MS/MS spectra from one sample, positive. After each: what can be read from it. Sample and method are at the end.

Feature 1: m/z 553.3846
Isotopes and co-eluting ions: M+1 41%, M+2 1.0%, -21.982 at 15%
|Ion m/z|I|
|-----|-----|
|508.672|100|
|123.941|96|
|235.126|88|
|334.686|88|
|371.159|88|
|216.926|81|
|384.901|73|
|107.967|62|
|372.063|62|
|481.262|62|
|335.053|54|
Tentative composition C30H58NaO5S+. This scan alone may not settle the call. Some main peaks are unassigned, so the spectrum may be mixed. RT = 12.5 min CE 15.

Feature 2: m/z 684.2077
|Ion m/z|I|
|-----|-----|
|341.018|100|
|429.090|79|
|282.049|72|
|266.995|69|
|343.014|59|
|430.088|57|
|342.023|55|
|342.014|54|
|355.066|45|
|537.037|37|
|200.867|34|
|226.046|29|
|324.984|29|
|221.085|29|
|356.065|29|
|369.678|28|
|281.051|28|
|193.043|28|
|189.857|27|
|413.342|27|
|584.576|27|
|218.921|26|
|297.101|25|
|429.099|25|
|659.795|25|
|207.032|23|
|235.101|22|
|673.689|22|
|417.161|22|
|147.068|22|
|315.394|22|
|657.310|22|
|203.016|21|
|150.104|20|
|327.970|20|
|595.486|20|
Likely siloxane background ion. This scan alone may not settle the call. Estimated probability 0.93. The spectrum may be mixed. RT = 12.5 min CE 15.

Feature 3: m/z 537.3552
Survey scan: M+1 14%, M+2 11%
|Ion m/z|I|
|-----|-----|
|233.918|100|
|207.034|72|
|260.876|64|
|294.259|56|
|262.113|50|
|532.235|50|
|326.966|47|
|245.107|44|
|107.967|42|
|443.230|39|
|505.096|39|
Tentative composition C29H54KO6+. Another ion of the same compound would help confirm this. Some main peaks are unassigned, so the spectrum may be mixed. RT = 12.6 min CE 15.

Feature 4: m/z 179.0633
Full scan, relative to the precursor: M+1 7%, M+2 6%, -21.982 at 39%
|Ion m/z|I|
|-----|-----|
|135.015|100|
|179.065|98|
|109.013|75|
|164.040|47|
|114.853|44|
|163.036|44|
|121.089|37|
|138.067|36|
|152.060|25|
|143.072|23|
Ion formula C9H11N2S+; adduct and structure open. This scan alone may not settle the call. RT = 12.2 min CE 15.

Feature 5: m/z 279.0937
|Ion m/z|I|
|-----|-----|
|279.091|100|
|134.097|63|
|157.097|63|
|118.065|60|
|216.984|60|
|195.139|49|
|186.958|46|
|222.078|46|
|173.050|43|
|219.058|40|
Ion formula C18H16OP+; adduct and structure open. This scan alone may not settle the call. Some main peaks are unassigned, so the spectrum may be mixed. The spectrum may be mixed. RT = 12.1 min CE 15.

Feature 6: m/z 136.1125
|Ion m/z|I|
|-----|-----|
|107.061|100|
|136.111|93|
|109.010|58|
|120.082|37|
Ion formula C9H14N+; adduct and structure open. This scan alone may not settle the call. Some main peaks are unassigned, so the spectrum may be mixed. The spectrum may be mixed. RT = 11.9 min CE 15.

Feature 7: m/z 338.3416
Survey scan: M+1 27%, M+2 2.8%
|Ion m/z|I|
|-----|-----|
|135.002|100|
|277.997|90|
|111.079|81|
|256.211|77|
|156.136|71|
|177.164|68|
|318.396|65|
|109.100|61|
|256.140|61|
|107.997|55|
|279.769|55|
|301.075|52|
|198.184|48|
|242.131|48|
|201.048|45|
Tentative composition C22H44NO+. This scan alone may not settle the call. Some main peaks are unassigned, so the spectrum may be mixed. RT = 10.9 min CE 15.

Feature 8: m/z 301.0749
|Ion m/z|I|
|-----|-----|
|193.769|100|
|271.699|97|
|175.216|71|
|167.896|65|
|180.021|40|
Ion formula C18H15NaOP+; adduct and structure open. Another ion of the same compound would help confirm this. Some main peaks are unassigned, so the spectrum may be mixed. The spectrum may be mixed. RT = 11.4 min CE 15.

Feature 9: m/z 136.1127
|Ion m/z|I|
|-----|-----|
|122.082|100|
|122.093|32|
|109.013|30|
Tentative composition C9H14N+. This scan alone may not settle the call. Some main peaks are unassigned, so the spectrum may be mixed. The spectrum may be mixed. RT = 12.4 min CE 15.

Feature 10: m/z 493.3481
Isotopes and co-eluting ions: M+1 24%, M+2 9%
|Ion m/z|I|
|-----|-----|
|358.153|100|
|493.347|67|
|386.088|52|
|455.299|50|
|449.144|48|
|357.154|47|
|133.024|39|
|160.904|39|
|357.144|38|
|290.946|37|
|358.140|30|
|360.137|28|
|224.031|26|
Tentative composition C27H50NaO6+. This scan alone may not settle the call. Some main peaks are unassigned, so the spectrum may be mixed. RT = 11.5 min CE 15.

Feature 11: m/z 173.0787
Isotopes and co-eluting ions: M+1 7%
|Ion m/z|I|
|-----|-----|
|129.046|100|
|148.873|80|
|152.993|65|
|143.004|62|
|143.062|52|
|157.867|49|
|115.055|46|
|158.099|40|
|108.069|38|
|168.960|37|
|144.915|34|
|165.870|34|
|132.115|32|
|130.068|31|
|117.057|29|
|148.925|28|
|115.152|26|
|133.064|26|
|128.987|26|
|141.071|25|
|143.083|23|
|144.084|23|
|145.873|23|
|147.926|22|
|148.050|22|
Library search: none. Formula: undetermined. RT = 12.0 min CE 15.

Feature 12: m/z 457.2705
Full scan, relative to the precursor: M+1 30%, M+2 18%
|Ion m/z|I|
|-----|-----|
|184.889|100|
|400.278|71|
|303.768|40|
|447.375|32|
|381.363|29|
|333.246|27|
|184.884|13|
Ion formula C26H42KO4+; adduct and structure open. Another ion of the same compound would help confirm this. Some main peaks are unassigned, so the spectrum may be mixed. RT = 11.1 min CE 15.

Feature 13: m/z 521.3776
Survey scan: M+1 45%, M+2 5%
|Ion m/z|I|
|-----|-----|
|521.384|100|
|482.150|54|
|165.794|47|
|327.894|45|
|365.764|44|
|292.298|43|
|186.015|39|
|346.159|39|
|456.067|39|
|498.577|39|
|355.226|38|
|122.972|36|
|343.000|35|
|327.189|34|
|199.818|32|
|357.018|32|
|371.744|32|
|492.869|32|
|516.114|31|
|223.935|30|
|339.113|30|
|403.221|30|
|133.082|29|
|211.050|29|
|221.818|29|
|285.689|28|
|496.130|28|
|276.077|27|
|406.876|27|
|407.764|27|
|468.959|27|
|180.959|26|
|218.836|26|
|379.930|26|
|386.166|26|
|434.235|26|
Tentative composition C29H54NaO6+. This scan alone may not settle the call. Some main peaks are unassigned, so the spectrum may be mixed. RT = 12.5 min CE 15.

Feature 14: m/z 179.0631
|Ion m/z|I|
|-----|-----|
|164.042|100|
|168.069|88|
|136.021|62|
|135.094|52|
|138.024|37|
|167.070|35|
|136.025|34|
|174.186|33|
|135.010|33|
Ion formula C9H11N2S+; adduct and structure open. This scan alone may not settle the call. The spectrum may be mixed. RT = 11.6 min CE 15.

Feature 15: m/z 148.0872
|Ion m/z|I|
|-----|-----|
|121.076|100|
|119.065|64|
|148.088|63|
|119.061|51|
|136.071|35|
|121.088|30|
C8H10N3+; most likely C8H9N3 as [M+H]+. No structure assigned. Estimated probability 0.71. The spectrum may be mixed. RT = 11.9 min CE 15.
Fragment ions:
- 119.061 = C7H7N2+ (CH3N lost)
- 121.076 = C7H9N2+ (HCN lost)
- 148.088 = C8H10N3+ precursor
Chance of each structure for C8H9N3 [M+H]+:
- 8,9-dihydro-5H-pyrazino[2,3-d]azepine, C1=NCCc2nccnc2C1 0.09
- 2,3,4,5-tetrahydro-1H-indazole-3-carbonitrile, N#CC1NNC2=C1CCC=C2 0.04
- not listed 0.87

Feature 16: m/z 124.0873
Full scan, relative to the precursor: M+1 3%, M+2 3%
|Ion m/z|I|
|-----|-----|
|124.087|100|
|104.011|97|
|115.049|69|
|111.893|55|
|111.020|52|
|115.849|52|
Tentative composition C6H10N3+. This scan alone may not settle the call. Some main peaks are unassigned, so the spectrum may be mixed. RT = 11.5 min CE 15.

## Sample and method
MS platform: Waters SYNAPT G2-S
